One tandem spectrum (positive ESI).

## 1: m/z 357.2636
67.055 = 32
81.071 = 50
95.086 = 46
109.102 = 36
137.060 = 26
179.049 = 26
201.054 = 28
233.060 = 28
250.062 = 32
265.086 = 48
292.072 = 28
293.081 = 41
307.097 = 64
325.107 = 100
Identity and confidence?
Best ion formula, uncertain: C20H37O5+. Some main peaks are unassigned, so the spectrum may be mixed. CE 27.5.

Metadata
Source given for the study: Melia azedarach
MS platform: Q Exactive
Dataset: Reference metabolome of Melia azedarach, several tissues, redundant spectra removed
